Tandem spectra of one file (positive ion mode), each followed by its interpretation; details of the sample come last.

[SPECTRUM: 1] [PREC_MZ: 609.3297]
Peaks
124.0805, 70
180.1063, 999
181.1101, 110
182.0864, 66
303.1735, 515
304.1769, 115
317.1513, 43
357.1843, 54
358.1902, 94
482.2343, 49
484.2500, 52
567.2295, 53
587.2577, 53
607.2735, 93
C33H45N4O7+; most likely C33H44N4O7 as [M+H]+. No structure assigned. Retention 4.7 min.

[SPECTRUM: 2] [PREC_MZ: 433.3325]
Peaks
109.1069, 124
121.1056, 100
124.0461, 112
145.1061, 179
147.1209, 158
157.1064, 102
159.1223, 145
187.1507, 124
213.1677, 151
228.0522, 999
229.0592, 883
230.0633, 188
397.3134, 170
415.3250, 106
Losses from the precursor: H2O to 415.3250, 2 H2O to 397.3134. Retention 4.6 min.

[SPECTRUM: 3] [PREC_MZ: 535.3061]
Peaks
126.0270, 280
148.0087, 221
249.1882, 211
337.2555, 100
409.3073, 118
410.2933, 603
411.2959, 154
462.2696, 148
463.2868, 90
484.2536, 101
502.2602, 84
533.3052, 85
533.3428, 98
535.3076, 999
Best ion formula, uncertain: C25H47N2O8S+. Confidence 0.64. Retention 4.7 min.
Structure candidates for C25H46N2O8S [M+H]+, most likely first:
- C[N+](C)(C)CC(CC(=O)[O-])OC(=O)CCCCCCCC=CCCCCCC(=O)NCCS(=O)(=O)O (in silico): 0.22
- none of these: 0.78
Fragment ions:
- m/z 535.3076 C25H47N2O8S+ (precursor)
- m/z 409.3073 C23H41N2O4+
- m/z 148.0087 C4H6NO3S+

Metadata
Organism or sample type: Mus musculus
Instrument: impact
Run details: treatment: uninfected control; time: day 35 post-infection; health: healthy; method: LC-MS C18 positive ESI, maXis Impact; material: feces; infection phase: post; extract: 50% methanol; latitude and longitude as deposited: 32.84 N, 117.26 W
